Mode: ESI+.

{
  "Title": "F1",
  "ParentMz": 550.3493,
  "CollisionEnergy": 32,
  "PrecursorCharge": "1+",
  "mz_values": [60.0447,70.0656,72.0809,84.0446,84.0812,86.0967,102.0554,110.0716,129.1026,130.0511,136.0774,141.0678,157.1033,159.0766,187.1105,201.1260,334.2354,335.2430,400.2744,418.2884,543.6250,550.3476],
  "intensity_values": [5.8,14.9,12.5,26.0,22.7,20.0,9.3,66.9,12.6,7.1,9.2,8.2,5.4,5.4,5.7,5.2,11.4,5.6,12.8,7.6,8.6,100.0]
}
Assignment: Small ions: 159.0766 C6H11N2O3+, 129.1026 C6H13N2O+, 110.0716 C5H8N3+, 102.0554 C4H8NO2+, 86.0967 C5H12N+, 84.0812 C5H10N+, 84.0446 C4H6NO+, 72.0809 C4H10N+, 70.0656 C4H8N+, 60.0447 C2H6NO+. Eluted at 8.5 min.

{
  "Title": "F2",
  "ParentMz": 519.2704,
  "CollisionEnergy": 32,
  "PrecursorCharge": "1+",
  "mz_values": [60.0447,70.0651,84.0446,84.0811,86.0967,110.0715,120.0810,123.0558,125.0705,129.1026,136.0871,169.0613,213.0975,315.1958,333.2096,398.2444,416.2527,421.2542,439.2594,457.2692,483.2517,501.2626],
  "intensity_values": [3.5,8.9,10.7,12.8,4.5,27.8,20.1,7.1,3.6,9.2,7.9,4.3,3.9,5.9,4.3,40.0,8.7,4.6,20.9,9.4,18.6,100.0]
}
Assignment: Small ions: 136.0871 C7H10N3+, 129.1026 C6H13N2O+, 123.0558 C6H7N2O+, 120.0810 C8H10N+, 110.0715 C5H8N3+, 84.0811 C5H10N+, 84.0446 C4H6NO+, 70.0651 C4H8N+. Eluted at 8.6 min.

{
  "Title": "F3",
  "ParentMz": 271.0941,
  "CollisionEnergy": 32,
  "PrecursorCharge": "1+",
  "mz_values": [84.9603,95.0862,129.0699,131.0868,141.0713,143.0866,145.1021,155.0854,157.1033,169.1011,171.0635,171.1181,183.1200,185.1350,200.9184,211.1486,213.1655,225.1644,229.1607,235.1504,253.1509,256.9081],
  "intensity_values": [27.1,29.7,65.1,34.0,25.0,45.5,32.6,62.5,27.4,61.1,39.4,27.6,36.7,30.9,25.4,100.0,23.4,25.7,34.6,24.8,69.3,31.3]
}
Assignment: Best ion formula, uncertain: C14H16NaO4+. The spectrum may be mixed. Eluted at 8.6 min.

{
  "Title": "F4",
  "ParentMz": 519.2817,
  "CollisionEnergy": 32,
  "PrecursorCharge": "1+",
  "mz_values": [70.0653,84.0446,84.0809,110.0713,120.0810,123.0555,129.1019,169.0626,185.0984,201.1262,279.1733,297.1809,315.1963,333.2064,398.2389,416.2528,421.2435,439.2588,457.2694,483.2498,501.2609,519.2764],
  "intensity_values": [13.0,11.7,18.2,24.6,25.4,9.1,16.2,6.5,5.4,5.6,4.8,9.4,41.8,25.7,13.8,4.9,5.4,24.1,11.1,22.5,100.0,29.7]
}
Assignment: Small ions: 129.1019 C6H13N2O+, 123.0555 C6H7N2O+, 120.0810 C8H10N+, 110.0713 C5H8N3+, 84.0809 C5H10N+, 84.0446 C4H6NO+, 70.0653 C4H8N+. The spectrum may be mixed. Eluted at 8.6 min.

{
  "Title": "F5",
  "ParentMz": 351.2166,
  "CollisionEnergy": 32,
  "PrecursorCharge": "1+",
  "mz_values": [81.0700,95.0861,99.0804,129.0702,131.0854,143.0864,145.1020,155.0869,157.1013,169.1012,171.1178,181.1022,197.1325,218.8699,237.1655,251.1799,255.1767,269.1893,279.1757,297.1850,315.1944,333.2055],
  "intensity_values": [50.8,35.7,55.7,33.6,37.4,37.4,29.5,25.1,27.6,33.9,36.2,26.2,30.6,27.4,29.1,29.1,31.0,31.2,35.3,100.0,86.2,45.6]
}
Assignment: Likely formula C20H30O5 ([M+H]+, ion C20H31O5+). Eluted at 8.6 min.
Fragment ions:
- m/z 81.0700 C6H9+
- m/z 95.0861 C7H11+
- m/z 99.0804 C6H11O+
- m/z 129.0702 C10H9+
- m/z 131.0854 C10H11+
- m/z 143.0864 C11H11+
- m/z 145.1020 C11H13+
- m/z 157.1013 C12H13+
- m/z 169.1012 C13H13+
- m/z 171.1178 C13H15+
- m/z 181.1022 C14H13+
- m/z 251.1799 C19H23+
- m/z 269.1893 C19H25O+ loss of CH6O4
- m/z 279.1757 C20H23O+ loss of H8O4
- m/z 297.1850 C20H25O2+ loss of 3 H2O
- m/z 333.2055 C20H29O4+ loss of H2O

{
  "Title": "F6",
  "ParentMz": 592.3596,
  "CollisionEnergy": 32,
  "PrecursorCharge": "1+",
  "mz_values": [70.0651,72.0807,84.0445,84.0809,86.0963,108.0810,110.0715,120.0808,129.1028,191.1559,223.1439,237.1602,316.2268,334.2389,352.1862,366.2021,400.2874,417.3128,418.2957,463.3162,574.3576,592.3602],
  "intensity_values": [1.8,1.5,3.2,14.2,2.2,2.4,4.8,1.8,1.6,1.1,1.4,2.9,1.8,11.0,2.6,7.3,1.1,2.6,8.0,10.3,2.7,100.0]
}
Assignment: Tentative formulas, best first: C31H50N3O8+ (score 0.65, explains 96%). Assuming C31H50N3O8+: main product ions: 463.3162 C26H43N2O5+, 418.2957 C25H40NO4+, 417.3128 C25H41N2O3+, 366.2021 C18H28N3O5+, 352.1862 C17H26N3O5+, 334.2389 C20H32NO3+, 316.2268 C20H30NO2+, 237.1602 C13H21N2O2+, 223.1439 C12H19N2O2+, 129.1028 C6H13N2O+, 120.0808 C8H10N+, 110.0715 C5H8N3+, 108.0810 C7H10N+, 86.0963 C5H12N+, 84.0809 C5H10N+, 84.0445 C4H6NO+, 72.0807 C4H10N+, 70.0651 C4H8N+. Precursor loses C5H7NO3 to 463.3162. Eluted at 8.6 min.

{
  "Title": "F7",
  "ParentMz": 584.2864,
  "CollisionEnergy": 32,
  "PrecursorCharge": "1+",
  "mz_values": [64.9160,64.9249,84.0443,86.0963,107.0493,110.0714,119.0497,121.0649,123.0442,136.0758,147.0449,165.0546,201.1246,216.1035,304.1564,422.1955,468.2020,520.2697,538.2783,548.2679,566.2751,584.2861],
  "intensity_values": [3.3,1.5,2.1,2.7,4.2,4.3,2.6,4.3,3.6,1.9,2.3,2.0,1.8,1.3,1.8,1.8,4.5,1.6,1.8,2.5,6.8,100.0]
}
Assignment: Tentative formulas, best first: C33H38N5O5+ (score 0.39, explains 78%). Precursor loses H2O to 566.2751, CH2O2 + H2O to 520.2697. Small ions: 136.0758 C8H10NO+, 123.0442 C7H7O2+, 121.0649 C8H9O+, 110.0714 C5H8N3+, 107.0493 C7H7O+, 86.0963 C5H12N+, 84.0443 C4H6NO+. Eluted at 8.6 min.

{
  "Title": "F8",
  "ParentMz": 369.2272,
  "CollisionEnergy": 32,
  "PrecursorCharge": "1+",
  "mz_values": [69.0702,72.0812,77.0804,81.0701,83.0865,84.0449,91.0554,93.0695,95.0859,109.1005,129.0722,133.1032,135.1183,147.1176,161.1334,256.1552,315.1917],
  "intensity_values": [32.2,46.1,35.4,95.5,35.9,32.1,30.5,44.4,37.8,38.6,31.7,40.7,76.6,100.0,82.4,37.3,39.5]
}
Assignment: Best ion formula, uncertain: C20H33O6+. Eluted at 8.7 min.
Fragment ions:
- m/z 69.0702 C5H9+
- m/z 81.0701 C6H9+
- m/z 83.0865 C6H11+
- m/z 93.0695 C7H9+
- m/z 95.0859 C7H11+
- m/z 109.1005 C8H13+
- m/z 147.1176 C11H15+
- m/z 161.1334 C12H17+

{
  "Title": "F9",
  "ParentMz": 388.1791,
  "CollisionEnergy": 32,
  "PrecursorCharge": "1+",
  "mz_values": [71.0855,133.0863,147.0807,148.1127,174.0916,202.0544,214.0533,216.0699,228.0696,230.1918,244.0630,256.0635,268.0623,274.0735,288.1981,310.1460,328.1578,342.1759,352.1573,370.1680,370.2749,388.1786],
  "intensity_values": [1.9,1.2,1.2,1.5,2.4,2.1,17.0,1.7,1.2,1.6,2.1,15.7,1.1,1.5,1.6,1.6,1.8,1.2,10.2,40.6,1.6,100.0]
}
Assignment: Best ion formula, uncertain: C18H30NO6S+. Eluted at 8.7 min.
Fragment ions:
- m/z 71.0855 C5H11+
- m/z 174.0916 C11H12NO+
- m/z 202.0544 C8H12NO3S+
- m/z 214.0533 C9H12NO3S+
- m/z 216.0699 C9H14NO3S+
- m/z 256.0635 C11H14NO4S+
- m/z 328.1578 C16H26NO4S+ loss of C2H4O2
- m/z 352.1573 C18H26NO4S+ loss of 2 H2O
- m/z 370.1680 C18H28NO5S+ loss of H2O
- m/z 388.1786 precursor

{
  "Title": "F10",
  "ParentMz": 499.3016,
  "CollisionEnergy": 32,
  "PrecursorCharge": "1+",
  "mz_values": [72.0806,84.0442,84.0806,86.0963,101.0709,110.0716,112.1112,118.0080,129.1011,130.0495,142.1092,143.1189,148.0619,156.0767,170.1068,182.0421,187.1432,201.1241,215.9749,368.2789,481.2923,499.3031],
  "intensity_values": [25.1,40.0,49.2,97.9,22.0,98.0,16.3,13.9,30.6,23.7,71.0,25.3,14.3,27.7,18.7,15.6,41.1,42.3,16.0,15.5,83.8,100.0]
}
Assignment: Likely formula C25H42N2O8 ([M+H]+, ion C25H43N2O8+). A better scan would help confirm this. Eluted at 8.7 min.
Fragment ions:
- m/z 72.0806 C4H10N+
- m/z 84.0442 C4H6NO+
- m/z 84.0806 C5H10N+
- m/z 86.0963 C5H12N+
- m/z 101.0709 C4H9N2O+
- m/z 112.1112 C7H14N+
- m/z 130.0495 C5H8NO3+
- m/z 143.1189 C7H15N2O+
- m/z 201.1241 C9H17N2O3+
- m/z 368.2789 C21H38NO4+
- m/z 481.2923 C25H41N2O7+ loss of H2O
- m/z 499.3031 precursor

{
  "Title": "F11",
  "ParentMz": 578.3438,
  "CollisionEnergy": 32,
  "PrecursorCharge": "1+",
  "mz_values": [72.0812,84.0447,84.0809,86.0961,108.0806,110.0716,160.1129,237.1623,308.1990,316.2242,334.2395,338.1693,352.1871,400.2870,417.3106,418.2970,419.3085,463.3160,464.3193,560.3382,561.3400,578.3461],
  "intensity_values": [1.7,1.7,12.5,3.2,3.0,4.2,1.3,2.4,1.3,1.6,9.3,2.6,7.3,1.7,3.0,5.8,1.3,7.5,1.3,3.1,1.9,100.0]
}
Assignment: Tentative formulas, best first: C30H48N3O8+ (score 0.45, explains 85%). Small ions: 110.0716 C5H8N3+, 108.0806 C7H10N+, 86.0961 C5H12N+, 84.0809 C5H10N+, 84.0447 C4H6NO+, 72.0812 C4H10N+. Eluted at 8.7 min.

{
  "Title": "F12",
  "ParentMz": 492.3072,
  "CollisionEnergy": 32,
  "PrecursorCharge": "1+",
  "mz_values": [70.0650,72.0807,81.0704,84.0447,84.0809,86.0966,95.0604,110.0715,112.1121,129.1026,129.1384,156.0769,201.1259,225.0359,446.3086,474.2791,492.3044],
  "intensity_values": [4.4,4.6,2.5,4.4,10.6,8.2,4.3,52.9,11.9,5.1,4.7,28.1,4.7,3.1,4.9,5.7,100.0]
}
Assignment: Tentative formulas, best first: C26H42N3O6+ (score 0.74, explains 86%). If right, neutral C26H41N3O6, [M+H]+. Assuming C26H42N3O6+: fragments: 156.0769 C6H10N3O2+, 129.1384 C7H17N2+, 129.1026 C6H13N2O+, 112.1121 C7H14N+, 110.0715 C5H8N3+, 95.0604 C5H7N2+, 86.0966 C5H12N+, 84.0809 C5H10N+, 84.0447 C4H6NO+, 81.0704 C6H9+, 72.0807 C4H10N+, 70.0650 C4H8N+. Eluted at 8.7 min.

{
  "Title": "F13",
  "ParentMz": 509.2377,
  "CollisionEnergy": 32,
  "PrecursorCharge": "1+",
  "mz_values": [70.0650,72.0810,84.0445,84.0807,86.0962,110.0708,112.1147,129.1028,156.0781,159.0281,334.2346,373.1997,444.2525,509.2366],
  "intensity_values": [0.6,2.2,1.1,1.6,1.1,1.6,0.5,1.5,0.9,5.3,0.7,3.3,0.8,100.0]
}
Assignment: Likely formula C25H34N4O6 ([M+Na]+, ion C25H34N4NaO6+). This ion alone may not settle the call. Eluted at 8.8 min.
Fragment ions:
- m/z 70.0650 C4H8N+
- m/z 72.0810 C4H10N+
- m/z 84.0445 C4H6NO+
- m/z 84.0807 C5H10N+
- m/z 86.0962 C5H12N+
- m/z 110.0708 C5H8N3+
- m/z 129.1028 C6H13N2O+
- m/z 156.0781 C9H11NNa+
- m/z 509.2366 precursor

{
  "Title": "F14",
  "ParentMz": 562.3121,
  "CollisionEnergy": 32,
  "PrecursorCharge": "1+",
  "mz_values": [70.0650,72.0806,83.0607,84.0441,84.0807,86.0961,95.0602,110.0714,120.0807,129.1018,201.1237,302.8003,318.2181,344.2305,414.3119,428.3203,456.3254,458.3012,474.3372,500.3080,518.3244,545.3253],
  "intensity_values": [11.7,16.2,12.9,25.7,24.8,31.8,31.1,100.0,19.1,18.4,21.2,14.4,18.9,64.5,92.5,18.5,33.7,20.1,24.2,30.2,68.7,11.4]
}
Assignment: Small ions: 120.0807 C8H10N+, 110.0714 C5H8N3+, 95.0602 C5H7N2+, 86.0961 C5H12N+, 84.0807 C5H10N+, 84.0441 C4H6NO+, 83.0607 C4H7N2+, 72.0806 C4H10N+, 70.0650 C4H8N+. Eluted at 8.8 min.

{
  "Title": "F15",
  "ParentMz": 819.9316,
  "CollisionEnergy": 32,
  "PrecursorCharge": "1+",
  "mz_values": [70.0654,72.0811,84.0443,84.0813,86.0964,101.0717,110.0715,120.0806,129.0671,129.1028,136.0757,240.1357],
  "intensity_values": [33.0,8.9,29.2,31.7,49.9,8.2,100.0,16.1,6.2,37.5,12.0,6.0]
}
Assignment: Small ions: 136.0757 C8H10NO+, 129.1028 C6H13N2O+, 120.0806 C8H10N+, 110.0715 C5H8N3+, 86.0964 C5H12N+, 84.0813 C5H10N+, 84.0443 C4H6NO+, 72.0811 C4H10N+, 70.0654 C4H8N+. The spectrum may be mixed. Eluted at 8.8 min.

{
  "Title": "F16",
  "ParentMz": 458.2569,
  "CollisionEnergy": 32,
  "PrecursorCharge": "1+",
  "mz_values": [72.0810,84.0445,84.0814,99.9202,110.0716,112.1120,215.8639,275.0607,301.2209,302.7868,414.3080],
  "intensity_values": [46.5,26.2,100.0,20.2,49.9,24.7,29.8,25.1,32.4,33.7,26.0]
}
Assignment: Small ions: 112.1120 C7H14N+, 110.0716 C5H8N3+, 84.0814 C5H10N+, 84.0445 C4H6NO+, 72.0810 C4H10N+. Eluted at 8.8 min.

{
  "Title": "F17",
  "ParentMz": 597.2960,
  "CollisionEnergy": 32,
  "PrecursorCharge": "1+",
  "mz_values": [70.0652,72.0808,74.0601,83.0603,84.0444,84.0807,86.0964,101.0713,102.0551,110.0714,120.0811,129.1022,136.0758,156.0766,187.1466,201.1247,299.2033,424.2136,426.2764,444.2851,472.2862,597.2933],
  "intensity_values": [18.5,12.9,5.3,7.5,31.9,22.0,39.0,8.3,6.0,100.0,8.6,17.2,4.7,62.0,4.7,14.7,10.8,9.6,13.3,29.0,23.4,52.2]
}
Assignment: Small ions: 156.0766 C6H10N3O2+, 129.1022 C6H13N2O+, 120.0811 C8H10N+, 110.0714 C5H8N3+, 102.0551 C4H8NO2+, 101.0713 C4H9N2O+, 86.0964 C5H12N+, 84.0807 C5H10N+, 84.0444 C4H6NO+, 83.0603 C4H7N2+, 74.0601 C3H8NO+, 72.0808 C4H10N+, 70.0652 C4H8N+. Eluted at 8.8 min.

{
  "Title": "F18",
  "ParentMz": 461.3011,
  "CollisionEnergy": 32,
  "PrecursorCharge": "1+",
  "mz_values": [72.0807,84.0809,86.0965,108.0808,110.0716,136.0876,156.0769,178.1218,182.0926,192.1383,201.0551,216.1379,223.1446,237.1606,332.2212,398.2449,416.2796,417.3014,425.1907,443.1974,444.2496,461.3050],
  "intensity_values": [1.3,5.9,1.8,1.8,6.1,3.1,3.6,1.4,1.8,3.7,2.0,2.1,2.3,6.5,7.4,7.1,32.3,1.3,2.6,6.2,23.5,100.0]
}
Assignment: Precursor loses CH3NO to 416.2796. Small ions: 156.0769 C6H10N3O2+, 110.0716 C5H8N3+, 108.0808 C7H10N+, 86.0965 C5H12N+, 84.0809 C5H10N+. Eluted at 8.8 min.

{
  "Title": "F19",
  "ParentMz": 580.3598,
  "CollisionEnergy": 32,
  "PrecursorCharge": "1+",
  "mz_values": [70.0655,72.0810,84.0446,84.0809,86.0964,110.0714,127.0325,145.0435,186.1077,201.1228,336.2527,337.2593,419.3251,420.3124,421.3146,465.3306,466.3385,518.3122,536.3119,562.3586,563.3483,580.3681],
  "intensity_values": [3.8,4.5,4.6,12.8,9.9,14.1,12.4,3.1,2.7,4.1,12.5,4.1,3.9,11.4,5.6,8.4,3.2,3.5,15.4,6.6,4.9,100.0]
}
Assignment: Small ions: 110.0714 C5H8N3+, 86.0964 C5H12N+, 84.0809 C5H10N+, 84.0446 C4H6NO+, 72.0810 C4H10N+, 70.0655 C4H8N+. The spectrum may be mixed. Eluted at 8.8 min.

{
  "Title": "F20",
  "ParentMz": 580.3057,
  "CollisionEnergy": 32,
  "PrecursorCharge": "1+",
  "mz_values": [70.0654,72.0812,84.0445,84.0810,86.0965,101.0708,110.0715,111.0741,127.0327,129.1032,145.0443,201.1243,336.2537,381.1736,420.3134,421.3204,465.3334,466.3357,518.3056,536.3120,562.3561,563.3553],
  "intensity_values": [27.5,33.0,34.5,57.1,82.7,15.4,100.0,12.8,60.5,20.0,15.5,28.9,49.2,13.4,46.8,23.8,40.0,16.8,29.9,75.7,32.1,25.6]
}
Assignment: Small ions: 110.0715 C5H8N3+, 101.0708 C4H9N2O+, 86.0965 C5H12N+, 84.0810 C5H10N+, 84.0445 C4H6NO+, 72.0812 C4H10N+, 70.0654 C4H8N+. The spectrum may be mixed. Eluted at 8.8 min.

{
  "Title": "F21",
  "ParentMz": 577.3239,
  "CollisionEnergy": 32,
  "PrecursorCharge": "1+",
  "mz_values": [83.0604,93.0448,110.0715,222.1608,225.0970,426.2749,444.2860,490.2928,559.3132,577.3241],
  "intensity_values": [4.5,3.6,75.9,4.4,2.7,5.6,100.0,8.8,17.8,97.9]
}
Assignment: Tentative formulas, best first: C29H45N4O8+ (score 0.62, explains 93%). If right, neutral C29H44N4O8, [M+H]+. Assuming C29H45N4O8+: main product ions: 559.3132 C29H43N4O7+, 490.2928 C26H40N3O6+, 444.2860 C25H38N3O4+, 426.2749 C25H36N3O3+, 222.1608 C12H20N3O+, 110.0715 C5H8N3+, 83.0604 C4H7N2+. Precursor loses H2O to 559.3132. Eluted at 8.8 min.

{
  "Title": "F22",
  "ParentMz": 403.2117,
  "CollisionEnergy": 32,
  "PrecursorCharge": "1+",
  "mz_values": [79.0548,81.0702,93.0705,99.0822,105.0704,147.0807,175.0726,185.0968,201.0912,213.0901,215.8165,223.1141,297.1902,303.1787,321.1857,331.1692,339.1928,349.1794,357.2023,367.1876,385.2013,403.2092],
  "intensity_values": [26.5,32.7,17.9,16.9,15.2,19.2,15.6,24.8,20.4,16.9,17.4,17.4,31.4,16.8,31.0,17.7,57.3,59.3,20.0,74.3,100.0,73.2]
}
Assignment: Precursor loses H2O to 385.2013, 3 H2O to 349.1794. Small ions: 105.0704 C8H9+, 93.0705 C7H9+, 81.0702 C6H9+, 79.0548 C6H7+. Eluted at 8.9 min.

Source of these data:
Organism: Homo sapiens
Instrument: Thermo Q Exactive HF-X Orbitrap
This injection: birth outcome: Live birth; clinical group: low semen quality; material: seminal plasma; chromatography: Reversed phase; Acquity UPLC HSS T3 C18 (100 x 2.1mm, 1.8um); seminal quality: LSQ
Dataset: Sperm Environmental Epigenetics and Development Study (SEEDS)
